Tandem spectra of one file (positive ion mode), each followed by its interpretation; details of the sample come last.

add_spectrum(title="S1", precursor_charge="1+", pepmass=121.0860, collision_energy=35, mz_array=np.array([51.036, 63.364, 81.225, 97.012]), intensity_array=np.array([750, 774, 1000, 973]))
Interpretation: Best ion formula, uncertain: C5H13O3+. This scan alone may not settle the call. Much of the strong signal is not assigned to this ion. Eluted at 12.7 min.

add_spectrum(title="S2", pepmass=304.2483, collision_energy=35, mz_array=np.array([55.055, 59.031, 69.070, 111.117, 112.896, 114.894, 127.898, 149.983, 188.165, 199.170, 266.942]), intensity_array=np.array([95, 69, 865, 1000, 158, 73, 67, 95, 71, 133, 82]), annotation=["C4H7+", "", "C5H9+", "C8H15+", "", "", "", "", "C10H22NO2+", "C12H23O2+", ""])
Interpretation: [M+NH4]+ of C16H30O4, probably 2,2,4-Trimethyl-1,3-pentadienol diisobutyrate, CC(C)C(=O)OCC(C)(C)C(OC(=O)C(C)C)C(C)C. Class: Carboxylic acids and derivatives. (p = 0.90). Eluted at 12.8 min.
Candidates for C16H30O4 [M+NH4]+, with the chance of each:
  2,2,4-Trimethyl-1,3-pentadienol diisobutyrate, CC(C)C(=O)OCC(C)(C)C(OC(=O)C(C)C)C(C)C: 90%
  not listed: 10%

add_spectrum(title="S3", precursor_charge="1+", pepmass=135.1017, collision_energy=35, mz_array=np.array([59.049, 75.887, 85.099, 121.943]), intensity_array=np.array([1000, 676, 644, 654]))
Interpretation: Ion C6H15O3+, likely [M+H]+ of C6H14O3; structure open. Much of the strong signal is not assigned to this ion. Eluted at 12.8 min.

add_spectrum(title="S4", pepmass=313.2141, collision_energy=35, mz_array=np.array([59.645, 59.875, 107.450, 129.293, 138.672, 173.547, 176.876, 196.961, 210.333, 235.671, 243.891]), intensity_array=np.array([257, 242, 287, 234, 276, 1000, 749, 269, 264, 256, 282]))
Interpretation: The ion is C16H34KO3+. This ion alone may not settle the call. Much of the strong signal is not assigned to this ion. Eluted at 12.8 min.

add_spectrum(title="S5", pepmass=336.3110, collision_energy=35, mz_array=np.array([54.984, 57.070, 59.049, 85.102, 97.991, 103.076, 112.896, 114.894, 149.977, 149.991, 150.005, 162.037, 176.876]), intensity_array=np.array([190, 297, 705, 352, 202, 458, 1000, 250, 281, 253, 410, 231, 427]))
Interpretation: Ion C18H42NO4+, likely [M+NH4]+ of C18H38O4; structure open. Much of the strong signal is not assigned to this ion. Eluted at 12.8 min.

add_spectrum(title="S6", precursor_charge="1+", pepmass=193.1434, collision_energy=35, mz_array=np.array([57.034, 59.050, 62.405, 68.235, 80.779, 147.581]), intensity_array=np.array([71, 1000, 55, 42, 44, 46]), annotation=["C3H5O+", "C3H7O+", "", "", "", ""])
Interpretation: Ion C9H21O4+, likely [M+H]+ of C9H20O4; structure open. Class: Organooxygen compounds. (p = 0.97). Eluted at 12.8 min.
Candidates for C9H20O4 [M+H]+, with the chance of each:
  2-[2-(2-hydroxypropoxy)propoxy]propan-1-ol, CC(O)COC(C)COC(C)CO: 19%
  1-[2-(2-hydroxypropoxy)propoxy]propan-2-ol, CC(O)COCC(C)OCC(C)O: 10%
  3-[3-(3-hydroxypropoxy)propoxy]propan-1-ol, OCCCOCCCOCCCO: 7%
  not listed: 64%

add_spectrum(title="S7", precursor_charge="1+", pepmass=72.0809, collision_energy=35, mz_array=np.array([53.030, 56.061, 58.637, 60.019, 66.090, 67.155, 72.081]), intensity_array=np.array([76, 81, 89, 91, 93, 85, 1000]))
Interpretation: Best ion formula, uncertain: C4H10N+. Eluted at 12.8 min.

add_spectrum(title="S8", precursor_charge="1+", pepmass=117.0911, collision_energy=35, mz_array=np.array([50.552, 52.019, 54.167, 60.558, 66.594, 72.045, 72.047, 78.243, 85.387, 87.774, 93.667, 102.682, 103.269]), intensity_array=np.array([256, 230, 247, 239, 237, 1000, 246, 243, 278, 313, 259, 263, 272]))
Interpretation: Ion C6H13O2+, likely [M+H]+ of C6H12O2; structure open. Much of the strong signal is not assigned to this ion. Eluted at 12.8 min.

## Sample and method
Species: Vibrio cholerae
Acquired on: Thermo Fusion Orbitrap
Material: bacterial cells
Strain: N16961 background
Method: hilic pos
This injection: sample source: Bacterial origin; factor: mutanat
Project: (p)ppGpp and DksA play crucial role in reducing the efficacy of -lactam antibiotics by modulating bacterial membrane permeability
